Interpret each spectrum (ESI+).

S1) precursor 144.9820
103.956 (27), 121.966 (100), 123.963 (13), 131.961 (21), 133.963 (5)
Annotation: Likely inorganic or metal-containing ion. Retention 11.6 min.

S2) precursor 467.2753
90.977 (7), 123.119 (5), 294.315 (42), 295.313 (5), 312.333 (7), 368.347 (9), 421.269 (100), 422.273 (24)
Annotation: Tentative composition C22H44O8P+. A better scan would help confirm this. Retention 7.5 min.

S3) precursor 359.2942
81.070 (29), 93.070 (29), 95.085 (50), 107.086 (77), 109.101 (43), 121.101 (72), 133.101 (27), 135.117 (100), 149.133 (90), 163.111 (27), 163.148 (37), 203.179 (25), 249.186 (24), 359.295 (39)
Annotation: [M+H-H2O]+ of C24H40O3; best candidate, uncertain: Lithocholic acid, CC(CCC(=O)O)C1CCC2C3CCC4CC(O)CCC4(C)C3CCC12C. Likely class: Steroids and steroid derivatives. Retention 7.5 min.
Possible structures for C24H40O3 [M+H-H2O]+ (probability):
  Lithocholic acid, CC(CCC(=O)O)C1CCC2C3CCC4CC(O)CCC4(C)C3CCC12C: 60%
  CC(CCC(=O)O)C1CCC2C3CCC4CCCC(O)C4(C)C3CCC12C: 4%
  7alpha-Hydroxy-5beta-cholan-24-oic Acid, CC(CCC(=O)O)C1CCC2C3C(O)CC4CCCCC4(C)C3CCC12C: 3%
  other: 33%
Peak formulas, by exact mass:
  359.295 precursor
  249.186 C16H25O2+
  203.179 C15H23+
  163.148 C12H19+
  163.111 C11H15O+
  149.133 C11H17+
  135.117 C10H15+
  133.101 C10H13+
  121.101 C9H13+
  109.101 C8H13+
  107.086 C8H11+
  95.085 C7H11+
  93.070 C7H9+
  81.070 C6H9+

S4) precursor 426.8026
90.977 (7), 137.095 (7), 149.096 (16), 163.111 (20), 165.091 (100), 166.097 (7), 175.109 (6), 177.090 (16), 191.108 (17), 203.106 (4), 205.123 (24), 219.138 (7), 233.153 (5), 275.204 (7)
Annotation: Small ions: 165.091 C10H13O2+, 163.111 C11H15O+, 149.096 C10H13O+. Retention 10.4 min.

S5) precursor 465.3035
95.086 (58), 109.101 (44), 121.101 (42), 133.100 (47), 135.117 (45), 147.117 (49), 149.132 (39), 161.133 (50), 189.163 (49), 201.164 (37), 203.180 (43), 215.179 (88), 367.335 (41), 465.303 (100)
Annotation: C27H45O4S+; most likely C27H48O6S as [M+H-2H2O]+. No structure assigned. Retention 7.3 min.
Possible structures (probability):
  CC(CCCC(C)C1CCC2C3C(O)CC4CC(O)CCC4(C)C3CCC12C)COS(=O)(=O)O as [M+H-2H2O]+ (in silico): 10%
  CC(C)=CCCC(C)C1CCC2C3CC=C4CC(OS(=O)(=O)O)CCC4(C)C3CCC12C as [M+H]+: 7%
  CC(C)C(CCC(C)C1CCC2C3C(O)CC4CC(O)CCC4(C)C3CCC12C)OS(=O)(=O)O as [M+H-2H2O]+: 5%
  other: 78%
Peak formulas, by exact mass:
  465.303 precursor
  367.335 C27H43+ (loss of H2O4S)
  215.179 C16H23+
  203.180 C15H23+
  201.164 C15H21+
  189.163 C14H21+
  161.133 C12H17+
  149.132 C11H17+
  147.117 C11H15+
  135.117 C10H15+
  121.101 C9H13+
  109.101 C8H13+
  95.086 C7H11+

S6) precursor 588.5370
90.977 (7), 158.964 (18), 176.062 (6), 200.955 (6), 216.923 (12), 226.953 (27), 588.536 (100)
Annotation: Likely inorganic or metal-containing ion. Retention 12.1 min.

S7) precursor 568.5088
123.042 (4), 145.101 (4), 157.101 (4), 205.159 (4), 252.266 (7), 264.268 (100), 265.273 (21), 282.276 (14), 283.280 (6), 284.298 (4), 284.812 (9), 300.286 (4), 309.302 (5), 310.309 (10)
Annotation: Tentatively the lipid Cer 38:5;O2 (C38H67NO3, [M+H-H2O]+). This ion alone may not settle the call. Retention 10.6 min.
Peak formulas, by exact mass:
  264.268 C18H34N+
  145.101 C11H13+

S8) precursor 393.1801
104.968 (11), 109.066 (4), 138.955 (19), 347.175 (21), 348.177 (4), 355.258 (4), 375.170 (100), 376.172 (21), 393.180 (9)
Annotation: Formula candidates: C23H25N2O4+ (score 0.58, explains 44%). If right, neutral C23H24N2O4, [M+H]+. Under C23H25N2O4+: main product ions: 375.170 C23H23N2O3+, 347.175 C22H23N2O2+. Mass differences fit H2O to 375.170, CH2O2 to 347.175. Retention 6.9 min.

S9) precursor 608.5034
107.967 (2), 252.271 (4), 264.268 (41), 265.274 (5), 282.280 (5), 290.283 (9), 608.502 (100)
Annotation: Probably Cer 38:5;O2, C38H67NO3, as [M+Na]+. This ion alone may not settle the call. Retention 10.6 min.
Peak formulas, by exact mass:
  608.502 precursor
  282.280 C18H36NO+
  264.268 C18H34N+

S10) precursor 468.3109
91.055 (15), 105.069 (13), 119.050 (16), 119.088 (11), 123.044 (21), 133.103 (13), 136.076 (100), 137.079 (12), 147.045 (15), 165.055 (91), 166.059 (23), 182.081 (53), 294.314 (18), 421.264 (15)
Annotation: Tentatively the lipid FA 20:4 amide of tyrosine (C29H41NO4, [M+H]+). Retention 7.7 min.
Peak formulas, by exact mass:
  182.081 C9H12NO3+
  165.055 C9H9O3+
  147.045 C9H7O2+
  136.076 C8H10NO+
  123.044 C7H7O2+
  119.050 C8H7O+
  105.069 C8H9+

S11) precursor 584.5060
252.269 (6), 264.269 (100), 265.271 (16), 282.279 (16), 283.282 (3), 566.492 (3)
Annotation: Probably Cer 38:6;O2, C38H65NO3, as [M+H]+. Retention 10.2 min.
Peak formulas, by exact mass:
  282.279 C18H36NO+
  264.269 C18H34N+
  252.269 C17H34N+

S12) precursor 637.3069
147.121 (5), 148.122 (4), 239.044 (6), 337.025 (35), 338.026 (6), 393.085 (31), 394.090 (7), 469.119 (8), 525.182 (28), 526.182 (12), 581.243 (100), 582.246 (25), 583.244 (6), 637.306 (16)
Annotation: Tentative composition C33H51O8P2+. Retention 8.6 min.
Possible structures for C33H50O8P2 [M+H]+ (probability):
  CC(C)(C)c1ccc(OP2(=O)OCC3(CO2)COP(=O)(Oc2ccc(C(C)(C)C)cc2C(C)(C)C)OC3)c(C(C)(C)C)c1: 47%
  other: 53%
Peak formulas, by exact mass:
  637.306 precursor
  581.243 C29H43O8P2+ (loss of C4H8)
  525.182 C25H35O8P2+
  469.119 C21H27O8P2+
  393.085 C15H23O8P2+
  337.025 C11H15O8P2+
  239.044 C4H17O7P2+

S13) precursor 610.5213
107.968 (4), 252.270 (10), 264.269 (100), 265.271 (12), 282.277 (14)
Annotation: Probably Cer 40:7;O2, C40H67NO3, as [M+H]+. Retention 10.4 min.
Peak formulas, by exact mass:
  264.269 C18H34N+
  252.270 C17H34N+

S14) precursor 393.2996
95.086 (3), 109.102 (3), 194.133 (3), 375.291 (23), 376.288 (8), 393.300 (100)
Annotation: C24H41O4+; most likely C24H40O4 as [M+H]+. No structure assigned. Retention 7.7 min.

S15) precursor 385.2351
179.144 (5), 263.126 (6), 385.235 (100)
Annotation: Tentative composition C22H34NaO4+. A better scan would help confirm this. Retention 6.8 min.

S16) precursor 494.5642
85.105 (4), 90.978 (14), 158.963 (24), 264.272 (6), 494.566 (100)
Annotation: Likely inorganic or metal-containing ion. Retention 10.7 min.

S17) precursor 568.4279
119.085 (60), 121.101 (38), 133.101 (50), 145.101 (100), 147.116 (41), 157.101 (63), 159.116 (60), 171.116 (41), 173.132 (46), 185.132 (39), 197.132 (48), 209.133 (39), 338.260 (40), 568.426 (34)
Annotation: Small ions: 171.116 C13H15+, 159.116 C12H15+, 157.101 C12H13+, 145.101 C11H13+, 133.101 C10H13+, 121.101 C9H13+, 119.085 C9H11+. Retention 9.8 min.

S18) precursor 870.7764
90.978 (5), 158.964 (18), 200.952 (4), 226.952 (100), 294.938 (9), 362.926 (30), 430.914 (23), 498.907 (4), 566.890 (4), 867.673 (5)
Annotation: Probably not a sample metabolite as such: salt cluster ion, C9H8O17F12P2Na5K2+. Retention 12.2 min.

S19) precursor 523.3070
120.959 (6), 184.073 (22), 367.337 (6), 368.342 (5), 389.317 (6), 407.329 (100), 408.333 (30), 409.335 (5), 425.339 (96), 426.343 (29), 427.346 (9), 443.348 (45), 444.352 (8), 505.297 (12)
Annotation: C27H48NaO6S+; most likely C27H48O6S as [M+Na]+. No structure assigned. Retention 7.3 min.
Possible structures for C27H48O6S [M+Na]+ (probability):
  CC(C)CCCC(C)C1CCC2C3C(O)CC4CC(OS(=O)(=O)O)CCC4(C)C3CC(O)C12C (in silico): 11%
  CC(C)CCCC(C)C1CCC2C3CC(O)C4(O)CC(OS(=O)(=O)O)CCC4(C)C3CCC12C: 5%
  other: 84%
Peak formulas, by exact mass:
  505.297 C27H46NaO5S+ (loss of H2O)
  443.348 C27H48NaO3+ (loss of SO3)
  425.339 C27H46NaO2+ (loss of H2O4S)
  184.073 C9H12O4+•
  120.959 C2HO4S+

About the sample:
Organism: Kyphosus vaigiensis
Instrument: maXis
Preparation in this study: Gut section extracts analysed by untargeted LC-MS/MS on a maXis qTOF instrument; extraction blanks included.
This injection: setting: farmed; treatment: Gracilaria diet; material: gut (foregut or midgut)
Project: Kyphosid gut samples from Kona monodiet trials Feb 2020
Keywords: fish, seaweed, digestion, metabolomics
